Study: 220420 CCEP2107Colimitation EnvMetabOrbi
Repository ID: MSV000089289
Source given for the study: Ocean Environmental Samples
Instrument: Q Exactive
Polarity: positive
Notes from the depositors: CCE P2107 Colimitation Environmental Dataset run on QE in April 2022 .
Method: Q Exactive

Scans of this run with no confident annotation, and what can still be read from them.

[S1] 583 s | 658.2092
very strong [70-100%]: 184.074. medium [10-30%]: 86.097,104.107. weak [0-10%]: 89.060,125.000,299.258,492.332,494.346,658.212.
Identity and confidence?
Low-mass fragments fit 104.107 C5H14NO+, 86.097 C5H12N+.

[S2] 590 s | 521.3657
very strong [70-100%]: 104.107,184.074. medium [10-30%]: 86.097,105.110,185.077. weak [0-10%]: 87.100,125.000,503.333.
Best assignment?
Low-mass fragments fit 104.107 C5H14NO+, 86.097 C5H12N+.

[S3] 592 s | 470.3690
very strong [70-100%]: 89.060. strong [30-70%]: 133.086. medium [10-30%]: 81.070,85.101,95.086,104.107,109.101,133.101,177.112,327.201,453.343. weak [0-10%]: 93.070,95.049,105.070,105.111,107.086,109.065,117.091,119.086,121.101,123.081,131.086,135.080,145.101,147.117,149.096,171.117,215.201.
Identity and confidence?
[M+NH4]+ of C23H48O8; a weak lead is CCCCCCCCCOCCOCCOCCOCCOCCOCCOCCO or something close to it. Estimated probability 0.51.
Annotated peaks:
- 453.343 = C23H49O8+ (loss of NH3)
- 215.201 = C13H27O2+
- 177.112 = C8H17O4+
- 171.117 = C13H15+
- 149.096 = C10H13O+
- 147.117 = C11H15+
- 145.101 = C11H13+
- 135.080 = C9H11O+
- 133.101 = C10H13+
- 133.086 = C6H13O3+
- 131.086 = C10H11+
- 123.081 = C8H11O+
- 121.101 = C9H13+
- 119.086 = C9H11+
- 117.091 = C6H13O2+
- 109.101 = C8H13+
- 109.065 = C7H9O+
- 107.086 = C8H11+
- 105.070 = C8H9+
- 95.086 = C7H11+
- 95.049 = C6H7O+
- 93.070 = C7H9+
- 89.060 = C4H9O2+
- 85.101 = C6H13+
- 81.070 = C6H9+
Ranked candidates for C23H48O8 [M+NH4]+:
- 22% CCCCCCCCCOCCOCCOCCOCCOCCOCCOCCO
- 78% other

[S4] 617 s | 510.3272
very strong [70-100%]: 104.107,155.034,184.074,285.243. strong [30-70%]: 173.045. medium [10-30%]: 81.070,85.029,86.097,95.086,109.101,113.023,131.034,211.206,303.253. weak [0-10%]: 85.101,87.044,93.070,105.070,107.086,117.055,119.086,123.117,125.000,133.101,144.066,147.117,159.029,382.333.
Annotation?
Low-mass fragments fit 173.045 C7H9O5+, 159.029 C6H7O5+, 155.034 C7H7O4+, 147.117 C11H15+, 144.066 C6H10NO3+, 133.101 C10H13+, 131.034 C5H7O4+, 123.117 C9H15+, 119.086 C9H11+, 117.055 C5H9O3+, 113.023 C5H5O3+, 109.101 C8H13+, 107.086 C8H11+, 105.070 C8H9+, 104.107 C5H14NO+, 95.086 C7H11+, 93.070 C7H9+, 87.044 C4H7O2+, 86.097 C5H12N+, 85.101 C6H13+, 85.029 C4H5O2+, 81.070 C6H9+.

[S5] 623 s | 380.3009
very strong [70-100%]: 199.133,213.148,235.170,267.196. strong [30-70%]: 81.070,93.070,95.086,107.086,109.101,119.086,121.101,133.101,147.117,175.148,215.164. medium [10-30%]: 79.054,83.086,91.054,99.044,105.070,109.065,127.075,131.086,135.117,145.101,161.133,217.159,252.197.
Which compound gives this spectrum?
Ion C19H42NO6+, likely [M+NH4]+ of C19H38O6; structure open. This scan alone may not settle the call. Estimated probability 0.71.
Annotated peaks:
- 267.196 = C16H27O3+
- 199.133 = C11H19O3+
- 175.148 = C13H19+
- 161.133 = C12H17+
- 147.117 = C11H15+
- 145.101 = C11H13+
- 135.117 = C10H15+
- 133.101 = C10H13+
- 131.086 = C10H11+
- 127.075 = C7H11O2+
- 121.101 = C9H13+
- 119.086 = C9H11+
- 109.101 = C8H13+
- 109.065 = C7H9O+
- 107.086 = C8H11+
- 105.070 = C8H9+
- 99.044 = C5H7O2+
- 95.086 = C7H11+
- 93.070 = C7H9+
- 91.054 = C7H7+
- 83.086 = C6H11+
- 81.070 = C6H9+
- 79.054 = C6H7+

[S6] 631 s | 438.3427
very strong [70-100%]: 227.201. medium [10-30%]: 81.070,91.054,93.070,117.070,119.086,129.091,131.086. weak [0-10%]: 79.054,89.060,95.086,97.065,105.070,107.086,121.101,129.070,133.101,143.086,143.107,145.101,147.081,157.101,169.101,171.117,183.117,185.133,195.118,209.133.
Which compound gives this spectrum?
[M+NH4]+ of C22H44O7; a weak lead is CCCCCCCCCCCC(=O)OCCOCCOCCOCCOCCO or something close to it. This scan alone may not settle the call. Estimated probability 0.50.
Annotated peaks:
- 227.201 = C14H27O2+
- 209.133 = C16H17+
- 185.133 = C14H17+
- 183.117 = C14H15+
- 171.117 = C13H15+
- 169.101 = C13H13+
- 157.101 = C12H13+
- 147.081 = C10H11O+
- 145.101 = C11H13+
- 143.107 = C8H15O2+
- 143.086 = C11H11+
- 133.101 = C10H13+
- 131.086 = C10H11+
- 129.091 = C7H13O2+
- 129.070 = C10H9+
- 121.101 = C9H13+
- 119.086 = C9H11+
- 117.070 = C9H9+
- 107.086 = C8H11+
- 105.070 = C8H9+
- 97.065 = C6H9O+
- 95.086 = C7H11+
- 93.070 = C7H9+
- 91.054 = C7H7+
- 89.060 = C4H9O2+
- 81.070 = C6H9+
- 79.054 = C6H7+
Ranked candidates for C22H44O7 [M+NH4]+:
- 35% CCCCCCCCCCCC(=O)OCCOCCOCCOCCOCCO
- 65% other

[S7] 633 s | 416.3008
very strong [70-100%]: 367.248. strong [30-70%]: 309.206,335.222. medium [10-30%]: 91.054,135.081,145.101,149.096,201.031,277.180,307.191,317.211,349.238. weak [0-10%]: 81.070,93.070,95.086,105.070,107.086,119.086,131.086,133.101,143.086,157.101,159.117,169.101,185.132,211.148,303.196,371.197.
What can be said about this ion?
Ion C22H42NO6+, likely [M+NH4]+ of C22H38O6; structure open. This scan alone may not settle the call. Estimated probability 0.88.
Annotated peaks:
- 367.248 = C21H35O5+ (loss of CH7NO)
- 349.238 = C21H33O4+ (loss of CH9NO2)
- 335.222 = C20H31O4+ (loss of C2H11NO2)
- 317.211 = C20H29O3+ (loss of C2H13NO3)
- 303.196 = C19H27O3+
- 211.148 = C16H19+
- 185.132 = C14H17+
- 169.101 = C13H13+
- 159.117 = C12H15+
- 157.101 = C12H13+
- 149.096 = C10H13O+
- 145.101 = C11H13+
- 143.086 = C11H11+
- 135.081 = C9H11O+
- 133.101 = C10H13+
- 131.086 = C10H11+
- 119.086 = C9H11+
- 107.086 = C8H11+
- 105.070 = C8H9+
- 95.086 = C7H11+
- 93.070 = C7H9+
- 91.054 = C7H7+
- 81.070 = C6H9+

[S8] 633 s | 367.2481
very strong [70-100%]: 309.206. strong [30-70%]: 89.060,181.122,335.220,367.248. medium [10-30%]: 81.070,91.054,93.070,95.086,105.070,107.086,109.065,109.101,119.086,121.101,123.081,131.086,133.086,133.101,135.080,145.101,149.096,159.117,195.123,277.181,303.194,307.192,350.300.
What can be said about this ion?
Ion C21H35O5+, likely [M+H]+ of C21H34O5; structure open. Estimated probability 0.80.
Annotated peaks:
- 367.248 = C21H35O5+ precursor
- 309.206 = C18H29O4+ (loss of C3H6O)
- 277.181 = C17H25O3+ (loss of C4H10O2)
- 195.123 = C8H19O5+
- 181.122 = C11H17O2+
- 159.117 = C12H15+
- 149.096 = C10H13O+
- 145.101 = C11H13+
- 135.080 = C9H11O+
- 133.101 = C10H13+
- 131.086 = C10H11+
- 123.081 = C8H11O+
- 121.101 = C9H13+
- 119.086 = C9H11+
- 109.101 = C8H13+
- 109.065 = C7H9O+
- 107.086 = C8H11+
- 105.070 = C8H9+
- 95.086 = C7H11+
- 93.070 = C7H9+
- 91.054 = C7H7+
- 81.070 = C6H9+

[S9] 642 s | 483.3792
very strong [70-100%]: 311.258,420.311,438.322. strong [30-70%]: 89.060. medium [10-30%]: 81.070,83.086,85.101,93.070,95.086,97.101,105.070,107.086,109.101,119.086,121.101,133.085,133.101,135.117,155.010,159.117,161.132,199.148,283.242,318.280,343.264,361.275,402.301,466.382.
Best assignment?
Best ion formula, uncertain: C27H51N2O5+. This ion alone may not settle the call. Estimated probability 0.57.
Annotated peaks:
- 438.322 = C25H44NO5+ (loss of C2H7N)
- 420.311 = C25H42NO4+ (loss of C2H9NO)
- 402.301 = C25H40NO3+ (loss of C2H11NO2)
- 318.280 = C21H36NO+
- 311.258 = C19H35O3+
- 199.148 = C15H19+
- 161.132 = C12H17+
- 159.117 = C12H15+
- 135.117 = C10H15+
- 133.101 = C10H13+
- 121.101 = C9H13+
- 119.086 = C9H11+
- 109.101 = C8H13+
- 107.086 = C8H11+
- 105.070 = C8H9+
- 97.101 = C7H13+
- 95.086 = C7H11+
- 93.070 = C7H9+
- 85.101 = C6H13+
- 83.086 = C6H11+
- 81.070 = C6H9+

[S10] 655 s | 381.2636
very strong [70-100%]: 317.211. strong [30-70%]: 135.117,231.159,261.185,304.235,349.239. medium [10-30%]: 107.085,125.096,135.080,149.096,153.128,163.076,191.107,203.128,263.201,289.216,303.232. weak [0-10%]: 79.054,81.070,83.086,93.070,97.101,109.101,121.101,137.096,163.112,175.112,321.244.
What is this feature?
Ion C22H37O5+, likely [M+H]+ of C22H36O5; structure open. Estimated probability 0.89.
Annotated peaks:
- 321.244 = C20H33O3+ (loss of C2H4O2)
- 317.211 = C20H29O3+ (loss of C2H8O2)
- 303.232 = C20H31O2+ (loss of C2H6O3)
- 289.216 = C19H29O2+ (loss of C3H8O3)
- 263.201 = C17H27O2+
- 261.185 = C17H25O2+
- 231.159 = C12H23O4+
- 203.128 = C10H19O4+
- 191.107 = C12H15O2+
- 175.112 = C12H15O+
- 163.112 = C11H15O+
- 163.076 = C10H11O2+
- 153.128 = C10H17O+
- 149.096 = C10H13O+
- 137.096 = C9H13O+
- 135.117 = C10H15+
- 135.080 = C9H11O+
- 125.096 = C8H13O+
- 121.101 = C9H13+
- 109.101 = C8H13+
- 107.085 = C8H11+
- 97.101 = C7H13+
- 93.070 = C7H9+
- 83.086 = C6H11+
- 81.070 = C6H9+
- 79.054 = C6H7+

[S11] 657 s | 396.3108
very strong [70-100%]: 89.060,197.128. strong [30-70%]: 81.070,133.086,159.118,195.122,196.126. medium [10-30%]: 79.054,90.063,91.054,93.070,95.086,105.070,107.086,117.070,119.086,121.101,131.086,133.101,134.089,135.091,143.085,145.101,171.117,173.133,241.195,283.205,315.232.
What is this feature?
Best ion formula, uncertain: C23H42NO4+. Estimated probability 0.85.
Annotated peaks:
- 315.232 = C21H31O2+ (loss of C2H11NO2)
- 283.205 = C20H27O+
- 173.133 = C13H17+
- 171.117 = C13H15+
- 159.118 = C12H15+
- 145.101 = C11H13+
- 143.085 = C11H11+
- 133.101 = C10H13+
- 131.086 = C10H11+
- 121.101 = C9H13+
- 119.086 = C9H11+
- 117.070 = C9H9+
- 107.086 = C8H11+
- 105.070 = C8H9+
- 95.086 = C7H11+
- 93.070 = C7H9+
- 91.054 = C7H7+
- 81.070 = C6H9+
- 79.054 = C6H7+

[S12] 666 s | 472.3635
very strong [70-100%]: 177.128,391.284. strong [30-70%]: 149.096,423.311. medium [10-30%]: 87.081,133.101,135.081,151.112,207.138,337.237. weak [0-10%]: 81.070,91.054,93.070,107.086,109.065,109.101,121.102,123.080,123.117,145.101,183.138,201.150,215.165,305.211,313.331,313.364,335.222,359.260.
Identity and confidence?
Best ion formula, uncertain: C26H50NO6+. Estimated probability 0.75.
Annotated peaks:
- 423.311 = C25H43O5+ (loss of CH7NO)
- 391.284 = C24H39O4+ (loss of C2H11NO2)
- 215.165 = C12H23O3+
- 207.138 = C13H19O2+
- 183.138 = C11H19O2+
- 177.128 = C12H17O+
- 151.112 = C10H15O+
- 149.096 = C10H13O+
- 145.101 = C11H13+
- 135.081 = C9H11O+
- 133.101 = C10H13+
- 123.117 = C9H15+
- 123.080 = C8H11O+
- 121.102 = C9H13+
- 109.101 = C8H13+
- 109.065 = C7H9O+
- 107.086 = C8H11+
- 93.070 = C7H9+
- 91.054 = C7H7+
- 87.081 = C5H11O+
- 81.070 = C6H9+

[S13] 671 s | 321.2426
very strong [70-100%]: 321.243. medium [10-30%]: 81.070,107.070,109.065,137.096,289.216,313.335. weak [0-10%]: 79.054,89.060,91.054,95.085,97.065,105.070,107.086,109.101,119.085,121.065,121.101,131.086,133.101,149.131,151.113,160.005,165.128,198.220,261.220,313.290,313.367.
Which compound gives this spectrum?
Ion C20H33O3+, likely [M+H]+ of C20H32O3; structure open. Estimated probability 0.83.
Annotated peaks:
- 321.243 = C20H33O3+ precursor
- 289.216 = C19H29O2+ (loss of CH4O)
- 165.128 = C11H17O+
- 151.113 = C10H15O+
- 137.096 = C9H13O+
- 133.101 = C10H13+
- 131.086 = C10H11+
- 121.101 = C9H13+
- 121.065 = C8H9O+
- 119.085 = C9H11+
- 109.101 = C8H13+
- 109.065 = C7H9O+
- 107.086 = C8H11+
- 107.070 = C4H11O3+
- 105.070 = C8H9+
- 97.065 = C6H9O+
- 95.085 = C7H11+
- 91.054 = C7H7+
- 81.070 = C6H9+
- 79.054 = C6H7+

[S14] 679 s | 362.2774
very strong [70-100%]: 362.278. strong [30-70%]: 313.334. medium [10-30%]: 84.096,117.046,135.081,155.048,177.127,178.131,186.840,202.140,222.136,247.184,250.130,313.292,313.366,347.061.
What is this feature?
Best ion formula, uncertain: C23H37O3+. The selected precursor is its M+1 isotope peak.
